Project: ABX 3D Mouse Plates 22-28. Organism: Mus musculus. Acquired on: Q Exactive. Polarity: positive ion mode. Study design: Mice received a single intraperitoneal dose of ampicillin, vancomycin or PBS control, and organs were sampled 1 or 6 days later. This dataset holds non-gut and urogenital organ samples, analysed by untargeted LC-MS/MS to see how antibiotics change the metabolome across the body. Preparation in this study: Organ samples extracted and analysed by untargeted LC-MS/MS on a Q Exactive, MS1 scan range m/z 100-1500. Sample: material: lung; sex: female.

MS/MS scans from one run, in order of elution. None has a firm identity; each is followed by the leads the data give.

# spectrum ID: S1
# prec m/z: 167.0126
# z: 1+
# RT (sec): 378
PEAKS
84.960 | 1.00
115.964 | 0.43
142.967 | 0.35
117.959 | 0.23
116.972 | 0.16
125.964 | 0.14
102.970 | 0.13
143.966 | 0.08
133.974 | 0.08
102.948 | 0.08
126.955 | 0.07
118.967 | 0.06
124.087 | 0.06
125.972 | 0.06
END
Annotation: Reads as inorganic or metal-containing ion.

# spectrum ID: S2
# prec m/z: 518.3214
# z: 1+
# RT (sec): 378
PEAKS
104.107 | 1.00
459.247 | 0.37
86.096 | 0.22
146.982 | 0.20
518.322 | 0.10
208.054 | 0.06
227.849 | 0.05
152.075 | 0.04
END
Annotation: Likely the lipid LPC 16:0 (C24H50NO7P, [M+Na]+).
Peak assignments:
  m/z 518.322 C24H50NNaO7P+ (precursor)
  m/z 459.247 C21H41NaO7P+ (C3H9N lost)
  m/z 146.982 C2H5NaO4P+
  m/z 104.107 C5H14NO+
  m/z 86.096 C5H12N+

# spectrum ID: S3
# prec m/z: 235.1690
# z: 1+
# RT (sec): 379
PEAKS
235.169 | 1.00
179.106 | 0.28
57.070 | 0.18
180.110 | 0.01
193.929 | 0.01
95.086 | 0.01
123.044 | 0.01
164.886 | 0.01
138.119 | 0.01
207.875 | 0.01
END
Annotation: [M+H]+ of C15H22O2, probably 3,5-Ditert-butyl-4-hydroxybenzaldehyde, CC(C)(C)c1cc(C=O)cc(C(C)(C)C)c1O.
Peak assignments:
  m/z 235.169 C15H23O2+ (precursor)
  m/z 179.106 C11H15O2+ (C4H8 lost)
  m/z 57.070 C4H9+ (C11H14O2 lost)
Possible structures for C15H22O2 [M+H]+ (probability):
  88% 3,5-Ditert-butyl-4-hydroxybenzaldehyde, CC(C)(C)c1cc(C=O)cc(C(C)(C)C)c1O
  6% 3,5-Di-tert-butylsalicylaldehyde, CC(C)(C)c1cc(C=O)c(O)c(C(C)(C)C)c1
  6% none of these

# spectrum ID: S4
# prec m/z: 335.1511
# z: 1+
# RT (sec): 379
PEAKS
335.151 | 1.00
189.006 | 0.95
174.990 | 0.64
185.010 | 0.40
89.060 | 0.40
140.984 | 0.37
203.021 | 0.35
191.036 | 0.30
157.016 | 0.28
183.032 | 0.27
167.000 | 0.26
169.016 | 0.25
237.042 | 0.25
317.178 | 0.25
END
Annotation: Likely nickel adduct ion: NiC16H27N3O+.

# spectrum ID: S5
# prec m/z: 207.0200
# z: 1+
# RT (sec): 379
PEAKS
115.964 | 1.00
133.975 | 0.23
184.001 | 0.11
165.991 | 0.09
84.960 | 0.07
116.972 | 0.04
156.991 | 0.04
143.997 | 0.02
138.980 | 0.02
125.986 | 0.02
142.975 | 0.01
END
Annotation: Reads as inorganic or metal-containing ion. A better scan would help confirm this.

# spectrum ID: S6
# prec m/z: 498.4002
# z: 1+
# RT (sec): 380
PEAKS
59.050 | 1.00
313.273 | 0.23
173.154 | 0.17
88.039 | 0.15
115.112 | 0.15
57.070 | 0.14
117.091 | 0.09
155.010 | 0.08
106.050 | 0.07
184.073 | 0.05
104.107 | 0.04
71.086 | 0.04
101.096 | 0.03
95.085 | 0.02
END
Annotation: Ion C25H56NO8+, likely [M+NH4]+ of C25H52O8; structure open. Likely class: Organooxygen compounds. A better scan would help confirm this.
Peak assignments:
  m/z 173.154 C10H21O2+
  m/z 117.091 C6H13O2+
  m/z 115.112 C7H15O+
  m/z 71.086 C5H11+
  m/z 59.050 C3H7O+
  m/z 57.070 C4H9+
Possible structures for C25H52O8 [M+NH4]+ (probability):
  23% CCCCOCC(C)OCC(C)OCC(C)OCC(C)OCC(C)OCC(C)OCC(C)O
  6% CCCCOC(C)COC(C)COC(C)COC(C)COC(C)COC(C)COC(C)CO
  71% none of these

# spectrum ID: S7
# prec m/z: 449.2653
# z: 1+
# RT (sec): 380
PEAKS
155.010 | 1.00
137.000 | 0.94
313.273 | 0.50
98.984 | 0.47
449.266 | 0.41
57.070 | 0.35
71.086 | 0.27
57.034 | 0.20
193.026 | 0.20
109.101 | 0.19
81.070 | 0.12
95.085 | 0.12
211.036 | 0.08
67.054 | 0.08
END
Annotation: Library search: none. Ranked ion formulas (unconfirmed): C22H42O7P+ 0.43. By mass alone: 109.101 C8H13+, 95.085 C7H11+, 81.070 C6H9+, 71.086 C5H11+, 67.054 C5H7+, 57.070 C4H9+, 57.034 C3H5O+.

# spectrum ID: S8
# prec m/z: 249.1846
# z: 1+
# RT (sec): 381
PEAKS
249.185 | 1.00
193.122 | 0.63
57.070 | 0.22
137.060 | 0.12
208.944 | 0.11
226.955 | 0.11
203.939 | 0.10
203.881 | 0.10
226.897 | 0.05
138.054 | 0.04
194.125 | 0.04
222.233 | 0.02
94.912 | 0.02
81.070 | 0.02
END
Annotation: [M+H]+ of C16H24O2; best candidate, uncertain: 3',5'-Bis(tert-butyl)-4'-hydroxyacetophenone, CC(=O)c1cc(C(C)(C)C)c(O)c(C(C)(C)C)c1. A better scan would help confirm this.
Peak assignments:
  m/z 249.185 C16H25O2+ (precursor)
  m/z 193.122 C12H17O2+ (C4H8 lost)
  m/z 137.060 C8H9O2+ (C8H16 lost)
  m/z 57.070 C4H9+ (C12H16O2 lost)
Possible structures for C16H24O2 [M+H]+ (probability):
  53% 3',5'-Bis(tert-butyl)-4'-hydroxyacetophenone, CC(=O)c1cc(C(C)(C)C)c(O)c(C(C)(C)C)c1
  47% none of these

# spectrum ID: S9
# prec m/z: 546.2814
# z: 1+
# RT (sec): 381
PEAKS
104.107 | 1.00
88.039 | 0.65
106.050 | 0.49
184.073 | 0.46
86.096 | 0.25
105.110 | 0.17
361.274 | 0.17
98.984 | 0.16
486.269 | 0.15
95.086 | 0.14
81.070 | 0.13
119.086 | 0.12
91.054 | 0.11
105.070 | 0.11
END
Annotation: Tentatively the lipid LPS 20:4 (C26H44NO9P, [M+H]+).
Peak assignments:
  m/z 361.274 C23H37O3+ (C3H8NO6P lost)
  m/z 184.073 C5H15NO4P+
  m/z 119.086 C9H11+
  m/z 106.050 C3H8NO3+
  m/z 105.070 C8H9+
  m/z 104.107 C5H14NO+
  m/z 98.984 H4O4P+
  m/z 95.086 C7H11+
  m/z 91.054 C7H7+
  m/z 88.039 C3H6NO2+
  m/z 86.096 C5H12N+
  m/z 81.070 C6H9+

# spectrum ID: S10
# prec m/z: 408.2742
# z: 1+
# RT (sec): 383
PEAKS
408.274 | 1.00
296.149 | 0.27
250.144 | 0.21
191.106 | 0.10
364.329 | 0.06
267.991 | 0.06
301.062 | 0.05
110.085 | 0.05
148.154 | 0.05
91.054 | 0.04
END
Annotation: Ion C23H38NO5+, likely [M+H]+ of C23H37NO5; structure open.
Peak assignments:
  m/z 408.274 C23H38NO5+ (precursor)
  m/z 296.149 C15H22NO5+ (C8H16 lost)
  m/z 250.144 C14H20NO3+ (C9H18O2 lost)
  m/z 191.106 C12H15O2+
  m/z 91.054 C7H7+
Possible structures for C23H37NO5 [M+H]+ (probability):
  11% CCCCCCCCOC(=O)Nc1cc(C(C)(C)C)c(O)c(C(C)(C)C(=O)O)c1 (in silico)
  6% CC(C)(C)OC(=O)CN(CC(=O)OC(C)(C)C)C(CO)CCCc1ccccc1
  83% none of these

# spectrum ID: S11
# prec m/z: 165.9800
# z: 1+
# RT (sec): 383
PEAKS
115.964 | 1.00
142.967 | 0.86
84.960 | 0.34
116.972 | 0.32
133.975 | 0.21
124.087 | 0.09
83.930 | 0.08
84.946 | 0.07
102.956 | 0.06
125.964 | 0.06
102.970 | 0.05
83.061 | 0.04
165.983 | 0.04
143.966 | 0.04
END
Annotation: Reads as inorganic or metal-containing ion.

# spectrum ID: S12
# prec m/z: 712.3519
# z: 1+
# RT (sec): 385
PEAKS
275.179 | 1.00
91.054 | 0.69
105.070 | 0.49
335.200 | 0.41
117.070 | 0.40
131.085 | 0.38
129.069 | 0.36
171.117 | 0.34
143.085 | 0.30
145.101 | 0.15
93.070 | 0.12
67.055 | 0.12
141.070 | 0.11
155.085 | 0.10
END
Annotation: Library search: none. Ranked ion formulas (unconfirmed): C35H54NO14+ 0.18. By mass alone: 171.117 C13H15+, 155.085 C12H11+, 145.101 C11H13+, 143.085 C11H11+, 141.070 C11H9+, 131.085 C10H11+, 129.069 C10H9+, 117.070 C9H9+, 105.070 C8H9+, 93.070 C7H9+, 91.054 C7H7+, 67.055 C5H7+. Possible markers: 91.054 (benzyl or tropylium).

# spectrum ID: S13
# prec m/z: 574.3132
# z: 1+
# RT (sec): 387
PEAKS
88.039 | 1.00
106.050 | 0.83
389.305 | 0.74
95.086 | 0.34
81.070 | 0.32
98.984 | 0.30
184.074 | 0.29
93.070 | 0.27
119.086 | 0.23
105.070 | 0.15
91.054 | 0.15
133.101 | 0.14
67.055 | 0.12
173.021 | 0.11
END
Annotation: Tentatively the lipid LPS 22:4 (C28H48NO9P, [M+H]+).
Peak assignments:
  m/z 389.305 C25H41O3+ (C3H8NO6P lost)
  m/z 184.074 C5H15NO4P+
  m/z 173.021 C3H10O6P+
  m/z 133.101 C10H13+
  m/z 119.086 C9H11+
  m/z 106.050 C3H8NO3+
  m/z 105.070 C8H9+
  m/z 98.984 H4O4P+
  m/z 95.086 C7H11+
  m/z 93.070 C7H9+
  m/z 91.054 C7H7+
  m/z 88.039 C3H6NO2+
  m/z 81.070 C6H9+
  m/z 67.055 C5H7+

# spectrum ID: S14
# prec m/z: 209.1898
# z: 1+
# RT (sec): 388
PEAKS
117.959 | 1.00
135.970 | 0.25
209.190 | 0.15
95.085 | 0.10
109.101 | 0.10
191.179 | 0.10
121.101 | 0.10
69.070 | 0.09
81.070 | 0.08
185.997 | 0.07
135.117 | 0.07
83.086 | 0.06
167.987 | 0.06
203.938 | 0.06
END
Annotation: Ion formula C14H25O+; adduct and structure open. Much of the strong signal is not assigned to this ion.

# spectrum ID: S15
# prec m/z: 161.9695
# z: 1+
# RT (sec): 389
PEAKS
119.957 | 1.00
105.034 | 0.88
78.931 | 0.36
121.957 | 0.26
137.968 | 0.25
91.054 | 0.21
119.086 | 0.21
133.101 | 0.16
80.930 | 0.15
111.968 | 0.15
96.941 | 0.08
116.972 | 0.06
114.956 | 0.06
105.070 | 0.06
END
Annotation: Reads as inorganic or metal-containing ion.

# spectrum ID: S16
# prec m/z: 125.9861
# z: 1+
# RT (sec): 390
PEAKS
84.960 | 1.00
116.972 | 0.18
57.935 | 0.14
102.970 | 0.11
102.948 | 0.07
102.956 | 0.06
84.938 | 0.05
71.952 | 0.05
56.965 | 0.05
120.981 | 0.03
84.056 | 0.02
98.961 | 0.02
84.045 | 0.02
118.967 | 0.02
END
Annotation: Reads as inorganic or metal-containing ion.

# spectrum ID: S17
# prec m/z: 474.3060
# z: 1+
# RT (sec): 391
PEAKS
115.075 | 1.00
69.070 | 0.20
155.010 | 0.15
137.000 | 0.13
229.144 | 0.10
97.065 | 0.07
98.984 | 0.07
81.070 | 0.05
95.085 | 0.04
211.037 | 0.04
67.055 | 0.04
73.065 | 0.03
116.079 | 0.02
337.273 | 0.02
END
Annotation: [M+NH4]+ of C24H40O8; best candidate, uncertain: 1,8,15,22-tetraoxacyclooctacosane-2,9,16,23-tetrone, O=C1CCCCCOC(=O)CCCCCOC(=O)CCCCCOC(=O)CCCCCO1.
Peak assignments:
  m/z 229.144 C12H21O4+
  m/z 115.075 C6H11O2+
  m/z 97.065 C6H9O+
  m/z 95.085 C7H11+
  m/z 81.070 C6H9+
  m/z 69.070 C5H9+
Possible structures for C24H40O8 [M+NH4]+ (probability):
  53% 1,8,15,22-tetraoxacyclooctacosane-2,9,16,23-tetrone, O=C1CCCCCOC(=O)CCCCCOC(=O)CCCCCOC(=O)CCCCCO1
  4% CC1CCCC(=O)OC(C)CCCC(=O)OC(C)CCCC(=O)OC(C)CCCC(=O)O1 (in silico)
  43% none of these

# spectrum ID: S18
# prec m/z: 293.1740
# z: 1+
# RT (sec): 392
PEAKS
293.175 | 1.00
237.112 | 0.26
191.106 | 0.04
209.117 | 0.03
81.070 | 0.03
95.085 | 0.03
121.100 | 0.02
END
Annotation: Ion C17H25O4+, likely [M+H]+ of C17H24O4; structure open.
Peak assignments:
  m/z 293.175 C17H25O4+ (precursor)
  m/z 237.112 C13H17O4+ (C4H8 lost)
  m/z 209.117 C12H17O3+ (C5H8O lost)
  m/z 191.106 C12H15O2+ (C5H10O2 lost)
  m/z 121.100 C9H13+ (C8H12O4 lost)
  m/z 95.085 C7H11+ (C10H14O4 lost)
  m/z 81.070 C6H9+

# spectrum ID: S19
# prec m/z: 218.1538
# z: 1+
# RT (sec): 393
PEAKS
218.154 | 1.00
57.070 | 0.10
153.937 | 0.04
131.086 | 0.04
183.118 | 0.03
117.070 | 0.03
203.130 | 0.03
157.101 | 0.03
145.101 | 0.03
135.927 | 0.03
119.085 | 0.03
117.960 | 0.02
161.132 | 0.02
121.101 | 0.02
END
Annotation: Tentative composition C14H20NO+.
Peak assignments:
  m/z 218.154 C14H20NO+ (precursor)
  m/z 203.130 C13H17NO+•
  m/z 183.118 C14H15+ (H2O + NH3 lost)
  m/z 161.132 C12H17+ (C2H3NO lost)
  m/z 157.101 C12H13+ (C2H7NO lost)
  m/z 145.101 C11H13+ (C3H7NO lost)
  m/z 131.086 C10H11+ (C4H9NO lost)
  m/z 121.101 C9H13+ (C5H7NO lost)
  m/z 119.085 C9H11+ (C5H9NO lost)
  m/z 117.070 C9H9+ (C5H11NO lost)
  m/z 57.070 C4H9+ (C10H11NO lost)

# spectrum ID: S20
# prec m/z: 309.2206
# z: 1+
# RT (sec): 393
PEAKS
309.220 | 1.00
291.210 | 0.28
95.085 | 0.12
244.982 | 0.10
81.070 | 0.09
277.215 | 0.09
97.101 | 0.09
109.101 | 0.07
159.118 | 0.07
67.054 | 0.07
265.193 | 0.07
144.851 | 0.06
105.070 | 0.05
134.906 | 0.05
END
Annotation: Tentative composition C22H29O+.
Peak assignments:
  m/z 309.220 C22H29O+ (precursor)
  m/z 291.210 C22H27+ (H2O lost)
  m/z 109.101 C8H13+
  m/z 105.070 C8H9+
  m/z 97.101 C7H13+
  m/z 95.085 C7H11+
  m/z 81.070 C6H9+
  m/z 67.054 C5H7+

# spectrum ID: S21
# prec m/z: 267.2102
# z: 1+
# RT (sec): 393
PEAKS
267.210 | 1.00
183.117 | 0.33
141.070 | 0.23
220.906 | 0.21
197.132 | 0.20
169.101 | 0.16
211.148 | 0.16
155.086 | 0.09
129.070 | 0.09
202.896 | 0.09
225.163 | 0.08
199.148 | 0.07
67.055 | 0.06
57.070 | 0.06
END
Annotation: Tentative composition C20H27+.
Peak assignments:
  m/z 267.210 C20H27+ (precursor)
  m/z 225.163 C17H21+ (C3H6 lost)
  m/z 211.148 C16H19+ (C4H8 lost)
  m/z 199.148 C15H19+ (C5H8 lost)
  m/z 197.132 C15H17+ (C5H10 lost)
  m/z 183.117 C14H15+ (C6H12 lost)
  m/z 169.101 C13H13+ (C7H14 lost)
  m/z 155.086 C12H11+ (C8H16 lost)
  m/z 141.070 C11H9+ (C9H18 lost)
  m/z 129.070 C10H9+ (C10H18 lost)
  m/z 67.055 C5H7+
  m/z 57.070 C4H9+

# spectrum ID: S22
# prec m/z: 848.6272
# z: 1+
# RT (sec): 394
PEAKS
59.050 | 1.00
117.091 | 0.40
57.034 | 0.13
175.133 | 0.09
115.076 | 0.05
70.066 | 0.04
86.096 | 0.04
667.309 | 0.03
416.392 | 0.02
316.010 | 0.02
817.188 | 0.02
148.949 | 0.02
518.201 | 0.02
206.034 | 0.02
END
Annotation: [M+NH4]+ of C42H86O15, probably CC(O)COC(C)COC(C)COC(C)COC(C)COC(C)COC(C)COC(C)COC(C)COC(C)COC(C)COC(C)COC(C)COC(C)CO. Likely class: Organooxygen compounds.
Peak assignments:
  m/z 175.133 C9H19O3+
  m/z 117.091 C6H13O2+
  m/z 115.076 C6H11O2+
  m/z 59.050 C3H7O+
  m/z 57.034 C3H5O+
Possible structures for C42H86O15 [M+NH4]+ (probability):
  78% CC(O)COC(C)COC(C)COC(C)COC(C)COC(C)COC(C)COC(C)COC(C)COC(C)COC(C)COC(C)COC(C)COC(C)CO
  22% none of these

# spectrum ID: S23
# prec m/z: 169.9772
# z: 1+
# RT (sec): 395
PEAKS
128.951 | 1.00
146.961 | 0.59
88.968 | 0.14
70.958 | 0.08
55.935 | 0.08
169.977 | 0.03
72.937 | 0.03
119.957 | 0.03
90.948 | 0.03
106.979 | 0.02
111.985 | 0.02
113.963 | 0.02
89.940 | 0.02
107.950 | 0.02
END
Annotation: Reads as inorganic or metal-containing ion.

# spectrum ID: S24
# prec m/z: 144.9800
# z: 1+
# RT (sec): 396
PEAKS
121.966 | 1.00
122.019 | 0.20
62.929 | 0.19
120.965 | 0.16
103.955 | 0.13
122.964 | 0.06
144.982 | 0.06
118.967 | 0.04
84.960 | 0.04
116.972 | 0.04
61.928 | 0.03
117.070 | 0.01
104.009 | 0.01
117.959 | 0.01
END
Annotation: Reads as inorganic or metal-containing ion.

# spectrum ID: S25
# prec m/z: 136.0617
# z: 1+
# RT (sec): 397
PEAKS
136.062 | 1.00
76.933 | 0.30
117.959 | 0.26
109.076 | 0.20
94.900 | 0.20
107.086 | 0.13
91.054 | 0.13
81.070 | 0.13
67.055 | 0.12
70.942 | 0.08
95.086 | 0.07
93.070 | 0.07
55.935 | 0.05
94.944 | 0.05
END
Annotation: Tentative composition C5H6N5+.

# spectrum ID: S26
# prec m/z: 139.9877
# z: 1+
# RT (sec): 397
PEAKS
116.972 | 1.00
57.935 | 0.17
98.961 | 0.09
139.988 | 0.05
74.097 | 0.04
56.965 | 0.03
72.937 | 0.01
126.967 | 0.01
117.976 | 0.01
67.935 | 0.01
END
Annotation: Reads as inorganic or metal-containing ion. A better scan would help confirm this.

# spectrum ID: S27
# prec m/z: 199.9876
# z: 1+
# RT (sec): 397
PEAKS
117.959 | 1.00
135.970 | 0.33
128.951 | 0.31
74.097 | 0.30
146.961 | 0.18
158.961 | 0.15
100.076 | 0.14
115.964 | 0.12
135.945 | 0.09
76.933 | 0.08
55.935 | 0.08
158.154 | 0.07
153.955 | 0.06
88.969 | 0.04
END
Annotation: Reads as inorganic or metal-containing ion.

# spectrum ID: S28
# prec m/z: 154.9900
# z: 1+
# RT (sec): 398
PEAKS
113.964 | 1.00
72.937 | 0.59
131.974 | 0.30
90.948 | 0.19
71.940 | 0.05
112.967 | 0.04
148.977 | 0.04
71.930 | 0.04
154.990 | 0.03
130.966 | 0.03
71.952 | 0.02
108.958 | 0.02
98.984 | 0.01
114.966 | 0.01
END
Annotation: Reads as inorganic or metal-containing ion.

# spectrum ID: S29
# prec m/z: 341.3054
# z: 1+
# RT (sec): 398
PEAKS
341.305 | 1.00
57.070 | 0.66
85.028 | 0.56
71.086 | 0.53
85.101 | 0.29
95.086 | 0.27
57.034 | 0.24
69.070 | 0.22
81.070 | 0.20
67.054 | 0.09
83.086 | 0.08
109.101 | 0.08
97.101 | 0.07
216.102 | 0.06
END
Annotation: Likely the lipid MG 18:0 (C21H42O4, [M+H-H2O]+).
Peak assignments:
  m/z 341.305 C21H41O3+ (precursor)
  m/z 109.101 C8H13+
  m/z 97.101 C7H13+
  m/z 95.086 C7H11+
  m/z 85.101 C6H13+
  m/z 85.028 C4H5O2+
  m/z 83.086 C6H11+
  m/z 81.070 C6H9+
  m/z 71.086 C5H11+
  m/z 69.070 C5H9+
  m/z 67.054 C5H7+
  m/z 57.070 C4H9+
  m/z 57.034 C3H5O+
